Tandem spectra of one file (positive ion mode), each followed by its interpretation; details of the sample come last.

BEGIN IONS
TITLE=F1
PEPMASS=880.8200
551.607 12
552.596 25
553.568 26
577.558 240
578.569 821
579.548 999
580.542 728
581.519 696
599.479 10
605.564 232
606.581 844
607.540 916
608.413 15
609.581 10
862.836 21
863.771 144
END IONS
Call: Ion formula probably C55H108NO6+. What was isolated is the M+2 isotope of that ion. Elutes at 1714 s.

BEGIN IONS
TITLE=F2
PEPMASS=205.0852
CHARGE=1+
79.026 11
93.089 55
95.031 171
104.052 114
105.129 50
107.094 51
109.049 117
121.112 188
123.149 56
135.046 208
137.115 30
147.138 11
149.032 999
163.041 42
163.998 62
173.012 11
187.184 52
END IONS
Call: Composition C12H13O3+; not identified further. A better scan would help confirm this. Much of the strong signal is not assigned to this ion. Elutes at 1735 s.

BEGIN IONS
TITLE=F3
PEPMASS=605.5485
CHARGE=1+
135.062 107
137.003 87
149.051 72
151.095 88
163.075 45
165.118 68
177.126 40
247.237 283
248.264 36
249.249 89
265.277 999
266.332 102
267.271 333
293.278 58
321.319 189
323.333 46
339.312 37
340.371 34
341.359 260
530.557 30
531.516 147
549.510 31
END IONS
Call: Ion formula probably C39H73O4+. Elutes at 1716 s.

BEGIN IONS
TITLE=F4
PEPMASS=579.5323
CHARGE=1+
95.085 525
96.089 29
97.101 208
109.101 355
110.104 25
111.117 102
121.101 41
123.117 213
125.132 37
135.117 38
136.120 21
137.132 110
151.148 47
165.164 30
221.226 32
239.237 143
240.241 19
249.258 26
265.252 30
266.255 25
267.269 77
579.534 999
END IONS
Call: Ion formula probably C37H71O4+. Elutes at 1719 s.
Peak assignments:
579.534 precursor
267.269 C18H35O+
265.252 C18H33O+
249.258 C18H33+
239.237 C16H31O+
221.226 C16H29+
165.164 C12H21+
151.148 C11H19+
137.132 C10H17+
135.117 C10H15+
125.132 C9H17+
123.117 C9H15+
121.101 C9H13+
111.117 C8H15+
109.101 C8H13+
97.101 C7H13+
95.085 C7H11+

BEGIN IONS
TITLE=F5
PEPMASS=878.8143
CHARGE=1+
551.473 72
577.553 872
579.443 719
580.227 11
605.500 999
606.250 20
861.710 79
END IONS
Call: Ion formula probably C55H108NO6+. Much of the strong signal is not assigned to this ion. Elutes at 1711 s.

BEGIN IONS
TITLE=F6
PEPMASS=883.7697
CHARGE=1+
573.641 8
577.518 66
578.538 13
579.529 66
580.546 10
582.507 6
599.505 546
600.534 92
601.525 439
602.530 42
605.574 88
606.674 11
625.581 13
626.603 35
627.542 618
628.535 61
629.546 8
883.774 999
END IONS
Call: Composition C55H104NaO6+; not identified further. A better scan would help confirm this. Elutes at 1724 s.

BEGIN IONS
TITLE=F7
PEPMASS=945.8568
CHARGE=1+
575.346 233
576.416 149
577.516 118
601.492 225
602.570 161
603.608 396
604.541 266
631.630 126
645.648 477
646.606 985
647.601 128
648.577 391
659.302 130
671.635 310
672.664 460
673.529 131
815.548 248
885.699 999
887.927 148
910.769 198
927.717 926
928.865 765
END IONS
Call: Ion formula probably C59H113N2O6+. Another ion of the same compound would help confirm this. Elutes at 1719 s.

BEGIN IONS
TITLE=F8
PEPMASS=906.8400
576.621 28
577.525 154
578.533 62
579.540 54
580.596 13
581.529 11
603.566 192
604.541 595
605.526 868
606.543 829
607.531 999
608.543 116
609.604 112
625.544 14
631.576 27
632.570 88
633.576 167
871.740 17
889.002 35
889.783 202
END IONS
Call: Ion formula probably C57H110NO6+. What was isolated is the M+2 isotope of that ion. Elutes at 1721 s.

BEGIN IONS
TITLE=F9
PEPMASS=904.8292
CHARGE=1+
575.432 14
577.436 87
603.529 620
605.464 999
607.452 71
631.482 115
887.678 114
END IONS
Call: Ion formula probably C57H110NO6+. Much of the strong signal is not assigned to this ion. Elutes at 1718 s.

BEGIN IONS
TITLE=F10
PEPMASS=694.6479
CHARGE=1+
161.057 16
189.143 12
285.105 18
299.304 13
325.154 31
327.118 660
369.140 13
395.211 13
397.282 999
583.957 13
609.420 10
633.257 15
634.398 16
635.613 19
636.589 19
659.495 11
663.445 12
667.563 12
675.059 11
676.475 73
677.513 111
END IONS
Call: Ion formula probably C47H84NO2+. A better scan would help confirm this. Much of the strong signal is not assigned to this ion. Elutes at 1729 s.

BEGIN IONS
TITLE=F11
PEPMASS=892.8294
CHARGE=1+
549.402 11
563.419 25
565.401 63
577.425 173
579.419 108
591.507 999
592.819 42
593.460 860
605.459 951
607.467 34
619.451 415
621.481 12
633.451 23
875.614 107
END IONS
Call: Ion formula probably C56H110NO6+. A better scan would help confirm this. Much of the strong signal is not assigned to this ion. Elutes at 1730 s.

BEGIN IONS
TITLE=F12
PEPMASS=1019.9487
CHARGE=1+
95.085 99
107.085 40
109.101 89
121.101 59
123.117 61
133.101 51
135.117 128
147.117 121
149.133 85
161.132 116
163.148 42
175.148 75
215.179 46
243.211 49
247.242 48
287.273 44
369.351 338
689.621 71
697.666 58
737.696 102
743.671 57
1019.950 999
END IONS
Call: Ion C72H123O2+, likely [M+H]+ of C72H122O2; structure open. A better scan would help confirm this. Elutes at 1739 s.
Possible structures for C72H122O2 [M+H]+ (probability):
CC(C)CCCC(C)C1CCC2C3CC=C4CC(CCCCCCCCC=CCCCCCCCC(=O)OC5CCC6(C)C(=CCC7C6CCC6(C)C(C(C)CCCC(C)C)CCC76)C5)CCC4(C)C3CCC12C 0.25
other 0.75
Peak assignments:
1019.950 precursor
743.671 C52H87O2+
737.696 C54H89+
697.666 C51H85+
689.621 C48H81O2+
369.351 C27H45+
287.273 C21H35+
247.242 C18H31+
243.211 C18H27+
215.179 C16H23+
175.148 C13H19+
163.148 C12H19+
161.132 C12H17+
149.133 C11H17+
147.117 C11H15+
135.117 C10H15+
133.101 C10H13+
123.117 C9H15+
121.101 C9H13+
109.101 C8H13+
107.085 C8H11+
95.085 C7H11+

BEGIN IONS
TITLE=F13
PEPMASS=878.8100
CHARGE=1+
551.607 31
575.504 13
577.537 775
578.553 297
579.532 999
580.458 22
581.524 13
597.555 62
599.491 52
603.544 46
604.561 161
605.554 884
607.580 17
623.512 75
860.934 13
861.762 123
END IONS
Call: Composition C55H108NO6+; not identified further. A better scan would help confirm this. Elutes at 1733 s.

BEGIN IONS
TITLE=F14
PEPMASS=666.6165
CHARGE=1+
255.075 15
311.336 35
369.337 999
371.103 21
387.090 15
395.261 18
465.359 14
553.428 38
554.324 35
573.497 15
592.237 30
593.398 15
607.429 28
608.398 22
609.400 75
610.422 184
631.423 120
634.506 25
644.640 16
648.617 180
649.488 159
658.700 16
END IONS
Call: Ion formula probably C45H80NO2+. Elutes at 1727 s.

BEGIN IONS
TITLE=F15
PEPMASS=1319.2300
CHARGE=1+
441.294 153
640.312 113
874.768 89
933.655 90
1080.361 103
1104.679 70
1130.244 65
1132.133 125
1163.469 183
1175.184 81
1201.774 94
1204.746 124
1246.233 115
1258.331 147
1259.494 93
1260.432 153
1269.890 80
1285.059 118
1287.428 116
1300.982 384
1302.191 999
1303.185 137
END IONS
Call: Composition C90H160NO4+; not identified further. Another ion of the same compound would help confirm this. Much of the strong signal is not assigned to this ion. Elutes at 1738 s.

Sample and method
Source: Homo sapiens
Mass spectrometer: LTQ Velos ETD
Preparation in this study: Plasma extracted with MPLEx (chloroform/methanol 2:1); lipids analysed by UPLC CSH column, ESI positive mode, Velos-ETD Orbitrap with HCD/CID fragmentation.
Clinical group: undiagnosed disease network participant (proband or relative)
Material: blood plasma
Method: LC-MS/MS lipidomics, positive mode
Study: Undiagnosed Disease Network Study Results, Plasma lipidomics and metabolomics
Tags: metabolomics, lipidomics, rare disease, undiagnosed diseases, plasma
